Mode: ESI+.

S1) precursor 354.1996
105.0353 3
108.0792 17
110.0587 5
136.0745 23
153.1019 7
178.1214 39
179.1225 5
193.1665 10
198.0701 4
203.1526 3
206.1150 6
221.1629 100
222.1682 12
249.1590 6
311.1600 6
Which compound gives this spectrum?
Tentative composition C17H28N3O5+. Elutes at 2.5 min.
Annotated peaks: 108.0792: C7H10N+; 110.0587: C6H8NO+; 136.0745: C8H10NO+; 153.1019: C8H13N2O+; 178.1214: C11H16NO+ loss of C6H12N2O4; 221.1629: C13H21N2O+ loss of C4H7NO4; 249.1590: C14H21N2O2+ loss of C3H7NO3; 311.1600: C15H23N2O5+ loss of C2H5N

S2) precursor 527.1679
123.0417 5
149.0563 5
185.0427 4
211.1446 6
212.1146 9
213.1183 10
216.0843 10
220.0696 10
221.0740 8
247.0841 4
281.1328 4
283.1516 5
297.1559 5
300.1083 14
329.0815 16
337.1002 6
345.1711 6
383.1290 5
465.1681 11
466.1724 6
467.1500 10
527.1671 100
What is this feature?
Likely formula C22H32O13 ([M+Na]+, ion C22H32NaO13+). Class: Saccharolipids. A better scan would help confirm this. Elutes at 2.8 min.
Annotated peaks: 123.0417: C5H8NaO2+; 149.0563: C7H10NaO2+; 297.1559: C12H25O8+; 329.0815: C12H18NaO9+ loss of C10H14O4; 337.1002: C9H21O13+ loss of C13H11Na; 465.1681: C21H30NaO10+ loss of CH2O3; 467.1500: C20H28NaO11+ loss of C2H4O2; 527.1671: C22H32NaO13+ (precursor)
Possible structures for C22H32O13 [M+Na]+ (probability): COc1cc(CC(O)CO)ccc1OC1OC(COC(=O)CC(C)(O)CC(=O)O)C(O)C(O)C1O (in silico) (13%); other (87%)

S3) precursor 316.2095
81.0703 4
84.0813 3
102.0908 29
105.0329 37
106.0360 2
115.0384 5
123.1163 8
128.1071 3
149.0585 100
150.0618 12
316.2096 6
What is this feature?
Likely formula C16H29NO5 ([M+H]+, ion C16H30NO5+). A better scan would help confirm this. Elutes at 2.4 min.
Annotated peaks: 102.0908: C5H12NO+; 105.0329: C7H5O+; 115.0384: C5H7O3+; 123.1163: C9H15+ loss of C7H15NO5; 149.0585: C9H9O2+ loss of C7H21NO3; 316.2096: C16H30NO5+ (precursor)
Possible structures for C16H29NO5 [M+H]+ (probability): COC(=O)CCC(=O)OCCN1C(C)(C)CC(O)CC1(C)C (9%); CC1(C)CC(OC(=O)CCCC(=O)O)CC(C)(C)N1CCO (in silico) (3%); other (88%)

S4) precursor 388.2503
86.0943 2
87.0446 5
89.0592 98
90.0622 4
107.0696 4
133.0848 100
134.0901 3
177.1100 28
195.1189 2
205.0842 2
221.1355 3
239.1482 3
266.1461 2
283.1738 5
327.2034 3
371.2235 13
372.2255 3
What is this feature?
[M+NH4]+ of C16H34O9, probably Octaethylene glycol, OCCOCCOCCOCCOCCOCCOCCOCCO. Class: Organooxygen compounds. Elutes at 2.8 min.
Annotated peaks: 87.0446: C4H7O2+; 89.0592: C4H9O2+ (*CCOCCO); 107.0696: C4H11O3+ (*OCCOCCO); 133.0848: C6H13O3+ (*CCOCCOCCO); 177.1100: C8H17O4+ (*CCOCCOCCOCCO); 283.1738: C12H27O7+ (*OCCOCCOCCOCCOCCOCCO); 371.2235: C16H35O9+ loss of NH3
Possible structures for C16H34O9 [M+NH4]+ (probability): Octaethylene glycol, OCCOCCOCCOCCOCCOCCOCCOCCO (89%); other (11%)

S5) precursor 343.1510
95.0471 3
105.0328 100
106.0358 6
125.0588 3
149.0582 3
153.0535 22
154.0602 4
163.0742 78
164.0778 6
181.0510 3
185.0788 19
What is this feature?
Tentatively Di(propylene glycol) dibenzoate, CC(COCC(C)OC(=O)c1ccccc1)OC(=O)c1ccccc1 (C20H22O5, [M+H]+). Class: Benzene and substituted derivatives. Elutes at 2.3 min.
Annotated peaks: 105.0328: C7H5O+; 153.0535: C8H9O3+ loss of C12H14O2; 163.0742: C10H11O2+ loss of C10H12O3; 185.0788: C9H13O4+ loss of C11H10O
Possible structures for C20H22O5 [M+H]+ (probability): Di(propylene glycol) dibenzoate, CC(COCC(C)OC(=O)c1ccccc1)OC(=O)c1ccccc1 (59%); 2-(2-benzoyloxypropoxy)propyl benzoate, CC(COC(=O)c1ccccc1)OCC(C)OC(=O)c1ccccc1 (11%); 3-(3-benzoyloxypropoxy)propyl benzoate, O=C(OCCCOCCCOC(=O)c1ccccc1)c1ccccc1 (10%); 2-(1-benzoyloxypropan-2-yloxy)propyl benzoate, CC(COC(=O)c1ccccc1)OC(C)COC(=O)c1ccccc1 (9%); other (11%)

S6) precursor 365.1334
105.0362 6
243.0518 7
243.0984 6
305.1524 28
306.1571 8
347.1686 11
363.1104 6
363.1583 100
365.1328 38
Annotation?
Tentative composition C20H22NaO5+. Another ion of the same compound would help confirm this. Some main peaks are unassigned, so the spectrum may be mixed. Elutes at 2.7 min.

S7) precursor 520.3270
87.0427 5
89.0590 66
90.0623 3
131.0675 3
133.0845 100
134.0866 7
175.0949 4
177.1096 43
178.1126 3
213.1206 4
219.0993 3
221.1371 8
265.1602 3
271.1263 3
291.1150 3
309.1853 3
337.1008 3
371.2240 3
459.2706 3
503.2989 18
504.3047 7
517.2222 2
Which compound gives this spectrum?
[M+NH4]+ of C22H46O12, probably undecaethylene glycol, OCCOCCOCCOCCOCCOCCOCCOCCOCCOCCOCCO. A better scan would help confirm this. Elutes at 3.2 min.
Annotated peaks: 87.0427: C4H7O2+; 89.0590: C4H9O2+ (*CCOCCO); 133.0845: C6H13O3+ (*CCOCCOCCO); 221.1371: C10H21O5+ (*CCOCCOCCOCCOCCO)
Possible structures for C22H46O12 [M+NH4]+ (probability): undecaethylene glycol, OCCOCCOCCOCCOCCOCCOCCOCCOCCOCCOCCO (78%); CCOC(O)COCCOCCOCCOCCOCCOCCOCCOCCOCCO (5%); other (17%)

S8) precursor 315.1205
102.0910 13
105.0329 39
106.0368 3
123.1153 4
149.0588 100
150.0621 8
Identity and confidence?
[M+H]+ of C18H18O5, probably Diethylene glycol dibenzoate, O=C(OCCOCCOC(=O)c1ccccc1)c1ccccc1. A better scan would help confirm this. Elutes at 2.3 min.
Annotated peaks: 105.0329: C7H5O+ benzoyl; 149.0588: C9H9O2+ (*CCOC(=O)c1ccccc1)
Possible structures for C18H18O5 [M+H]+ (probability): Diethylene glycol dibenzoate, O=C(OCCOCCOC(=O)c1ccccc1)c1ccccc1 (76%); other (24%)

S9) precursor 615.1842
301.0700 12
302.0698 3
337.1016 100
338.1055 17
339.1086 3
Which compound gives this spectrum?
Candidate ion formulas, none certain: C34H31O11+, score 0.20. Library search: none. Elutes at 2.7 min.

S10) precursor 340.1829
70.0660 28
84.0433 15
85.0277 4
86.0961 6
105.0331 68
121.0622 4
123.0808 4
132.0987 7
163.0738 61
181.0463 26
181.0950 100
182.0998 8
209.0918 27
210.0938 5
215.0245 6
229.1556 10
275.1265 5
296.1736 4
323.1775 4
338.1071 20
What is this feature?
Tentative composition C16H26N3O5+. A better scan would help confirm this. Elutes at 2.9 min.
Annotated peaks: 70.0660: C4H8N+; 84.0433: C4H6NO+; 85.0277: C4H5O2+; 86.0961: C5H12N+; 105.0331: C7H5O+; 121.0622: C3H9N2O3+; 123.0808: C8H11O+; 209.0918: C10H13N2O3+ loss of C6H13NO2; 229.1556: C11H21N2O3+ loss of C5H5NO2
Possible structures for C16H25N3O5 [M+H]+ (probability): CCC(C)C(NC(=O)C1CCC(=O)N1)C(=O)N1CCCC1C(=O)O (21%); CC(C)CC(NC(=O)C1CCC(=O)N1)C(=O)N1CCCC1C(=O)O (6%); other (73%)

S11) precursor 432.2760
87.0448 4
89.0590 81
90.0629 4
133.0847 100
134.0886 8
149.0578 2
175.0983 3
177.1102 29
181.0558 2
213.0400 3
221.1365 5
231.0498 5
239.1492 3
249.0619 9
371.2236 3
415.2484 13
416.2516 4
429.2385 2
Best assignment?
[M+NH4]+ of C18H38O10, probably Nonaethylene glycol, OCCOCCOCCOCCOCCOCCOCCOCCOCCO. Class: Organooxygen compounds. Elutes at 3.0 min.
Annotated peaks: 87.0448: C4H7O2+; 89.0590: C4H9O2+ (*CCOCCO); 133.0847: C6H13O3+ (*CCOCCOCCO); 177.1102: C8H17O4+ (*CCOCCOCCOCCO); 221.1365: C10H21O5+ (*CCOCCOCCOCCOCCO)
Possible structures for C18H38O10 [M+NH4]+ (probability): Nonaethylene glycol, OCCOCCOCCOCCOCCOCCOCCOCCOCCO (79%); other (21%)

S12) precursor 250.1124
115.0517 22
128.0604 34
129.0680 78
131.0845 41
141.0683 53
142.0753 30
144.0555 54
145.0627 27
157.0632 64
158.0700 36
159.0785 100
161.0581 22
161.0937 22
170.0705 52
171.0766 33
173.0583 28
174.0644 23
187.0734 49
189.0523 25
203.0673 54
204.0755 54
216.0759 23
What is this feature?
Tentative composition C14H17O4+. What was isolated is the M+1 isotope of that ion. Elutes at 3.1 min.

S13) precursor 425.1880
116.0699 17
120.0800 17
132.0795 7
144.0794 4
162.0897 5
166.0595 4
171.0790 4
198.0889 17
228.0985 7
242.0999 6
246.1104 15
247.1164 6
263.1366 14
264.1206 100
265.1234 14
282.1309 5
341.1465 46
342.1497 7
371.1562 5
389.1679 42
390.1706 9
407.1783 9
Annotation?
Tentative composition C20H29N2O8+. Elutes at 2.7 min.
Annotated peaks: 116.0699: C5H10NO2+; 120.0800: C8H10N+; 132.0795: C9H10N+; 144.0794: C10H10N+; 162.0897: C10H12NO+; 171.0790: C12H11O+; 246.1104: C14H16NO3+ loss of C6H13NO5; 389.1679: C20H25N2O6+ loss of 2 H2O; 407.1783: C20H27N2O7+ loss of H2O
Possible structures for C20H28N2O8 [M+H]+ (probability): O=C(CNC(Cc1ccccc1)C(=O)N1CCCC1C(=O)O)C(O)C(O)C(O)CO (in silico) (17%); other (83%)

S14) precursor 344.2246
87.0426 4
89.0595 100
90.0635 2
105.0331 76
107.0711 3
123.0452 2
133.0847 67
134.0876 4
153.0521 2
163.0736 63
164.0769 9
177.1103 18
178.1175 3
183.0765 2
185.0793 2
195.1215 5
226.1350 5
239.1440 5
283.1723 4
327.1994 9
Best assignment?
[M+NH4]+ of C14H30O8, probably heptaethylene glycol, OCCOCCOCCOCCOCCOCCOCCO. Class: Organooxygen compounds. Elutes at 2.6 min.
Annotated peaks: 87.0426: C4H7O2+; 89.0595: C4H9O2+ (*CCOCCO); 105.0331: C7H5O+; 133.0847: C6H13O3+ (*CCOCCOCCO); 163.0736: C10H11O2+ loss of C4H23NO6; 177.1103: C8H17O4+ (*CCOCCOCCOCCO); 195.1215: C8H19O5+ (*OCCOCCOCCOCCO); 283.1723: C12H27O7+ (*OCCOCCOCCOCCOCCOCCO); 327.1994: C14H31O8+ loss of NH3
Possible structures for C14H30O8 [M+NH4]+ (probability): heptaethylene glycol, OCCOCCOCCOCCOCCOCCOCCO (85%); other (15%)

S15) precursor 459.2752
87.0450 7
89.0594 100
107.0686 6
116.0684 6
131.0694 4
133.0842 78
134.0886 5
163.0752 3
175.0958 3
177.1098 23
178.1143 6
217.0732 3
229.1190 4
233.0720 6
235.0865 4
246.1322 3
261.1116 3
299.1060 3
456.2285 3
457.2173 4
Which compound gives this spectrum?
[M+H]+ of C20H42O11, probably decaethylene glycol, OCCOCCOCCOCCOCCOCCOCCOCCOCCOCCO. Class: Organooxygen compounds. Elutes at 3.1 min.
Annotated peaks: 87.0450: C4H7O2+; 89.0594: C4H9O2+ (*CCOCCO); 107.0686: C4H11O3+ (*OCCOCCO); 133.0842: C6H13O3+ (*CCOCCOCCO)
Possible structures for C20H42O11 [M+H]+ (probability): decaethylene glycol, OCCOCCOCCOCCOCCOCCOCCOCCOCCOCCO (89%); other (11%)

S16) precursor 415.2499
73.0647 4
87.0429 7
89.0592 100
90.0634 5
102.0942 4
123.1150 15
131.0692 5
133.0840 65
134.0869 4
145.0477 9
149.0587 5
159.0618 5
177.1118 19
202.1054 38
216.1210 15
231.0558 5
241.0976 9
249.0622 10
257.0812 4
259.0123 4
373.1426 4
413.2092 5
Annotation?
Tentatively Nonaethylene glycol, OCCOCCOCCOCCOCCOCCOCCOCCOCCO (C18H38O10, [M+H]+). Elutes at 3.0 min.
Annotated peaks: 87.0429: C4H7O2+; 89.0592: C4H9O2+; 123.1150: C9H15+; 131.0692: C6H11O3+; 133.0840: C6H13O3+; 145.0477: C6H9O4+; 149.0587: C9H9O2+; 177.1118: C8H17O4+
Possible structures for C18H38O10 [M+H]+ (probability): Nonaethylene glycol, OCCOCCOCCOCCOCCOCCOCCOCCOCCO (67%); other (33%)

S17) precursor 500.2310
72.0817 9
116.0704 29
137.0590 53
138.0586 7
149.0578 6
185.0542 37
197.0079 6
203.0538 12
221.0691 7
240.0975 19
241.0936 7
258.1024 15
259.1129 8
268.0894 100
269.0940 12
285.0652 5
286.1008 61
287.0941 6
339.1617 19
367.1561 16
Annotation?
Fragments with one fitting formula: 116.0704 C5H10NO2+, 72.0817 C4H10N+. Formula: undetermined. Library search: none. Elutes at 2.2 min.

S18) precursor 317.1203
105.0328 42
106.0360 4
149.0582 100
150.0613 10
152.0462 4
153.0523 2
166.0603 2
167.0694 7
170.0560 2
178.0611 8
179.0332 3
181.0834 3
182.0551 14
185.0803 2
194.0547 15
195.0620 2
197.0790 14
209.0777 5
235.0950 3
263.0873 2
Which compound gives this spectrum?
Candidate ion formulas, none certain: C12H22NaO8+, score 0.14. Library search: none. Elutes at 2.5 min.

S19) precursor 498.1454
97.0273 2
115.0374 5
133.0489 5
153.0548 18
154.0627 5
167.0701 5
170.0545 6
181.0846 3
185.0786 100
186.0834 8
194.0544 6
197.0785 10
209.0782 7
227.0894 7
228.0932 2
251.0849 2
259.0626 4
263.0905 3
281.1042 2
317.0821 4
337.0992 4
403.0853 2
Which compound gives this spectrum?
Tentative composition C19H29N3NaO9S+. Another ion of the same compound would help confirm this. Elutes at 2.5 min.
Annotated peaks: 133.0489: C5H9O4+; 153.0548: C8H9O3+; 167.0701: C9H11O3+

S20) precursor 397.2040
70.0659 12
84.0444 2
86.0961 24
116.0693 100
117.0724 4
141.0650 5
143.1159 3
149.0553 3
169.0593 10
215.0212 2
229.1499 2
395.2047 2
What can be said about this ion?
Likely formula C18H28N4O6 ([M+H]+, ion C18H29N4O6+). Class: Polypeptides. Elutes at 3.0 min.
Annotated peaks: 70.0659: C4H8N+; 86.0961: C5H12N+; 141.0650: C6H9N2O2+; 169.0593: C7H9N2O3+
Possible structures for C18H28N4O6 [M+H]+ (probability): CC(C)CC(NC(=O)CNC(=O)C1CCC(=O)N1)C(=O)N1CCCC1C(=O)O (in silico) (14%); CCC(C)C(NC(=O)CNC(=O)C1CCC(=O)N1)C(=O)N1CCCC1C(=O)O (in silico) (6%); other (80%)

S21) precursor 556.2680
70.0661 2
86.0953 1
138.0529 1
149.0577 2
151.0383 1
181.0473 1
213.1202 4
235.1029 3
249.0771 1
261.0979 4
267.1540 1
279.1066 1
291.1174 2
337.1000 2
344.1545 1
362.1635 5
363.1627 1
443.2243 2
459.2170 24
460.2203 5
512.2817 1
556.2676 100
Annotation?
Tentative composition C26H39N5NaO7+. A better scan would help confirm this. Elutes at 3.2 min.
Annotated peaks: 70.0661: C4H8N+; 86.0953: C5H12N+; 138.0529: C5H9NNaO2+; 149.0577: C7H10NaO2+; 512.2817: C25H39N5NaO5+ loss of CO2; 556.2676: C26H39N5NaO7+ (precursor)

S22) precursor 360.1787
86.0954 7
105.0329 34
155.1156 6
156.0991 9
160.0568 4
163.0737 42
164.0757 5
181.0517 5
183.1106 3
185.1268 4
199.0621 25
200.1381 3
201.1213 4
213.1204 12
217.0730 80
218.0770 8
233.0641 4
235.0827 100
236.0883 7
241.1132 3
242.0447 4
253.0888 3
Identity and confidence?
Tentative composition C20H26NO5+. Class: Benzene and substituted derivatives. Elutes at 3.1 min.
Annotated peaks: 105.0329: C7H5O+; 163.0737: C10H11O2+ loss of C10H15NO3

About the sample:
Sample origin: Homo sapiens
Instrument: maXis
Preparation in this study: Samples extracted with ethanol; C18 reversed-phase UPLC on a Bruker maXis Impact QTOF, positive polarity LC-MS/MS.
Run details: clinical group: healthy late preterm infant; method: C18 RP-UPLC maXis Impact positive mode; material: feces
Repository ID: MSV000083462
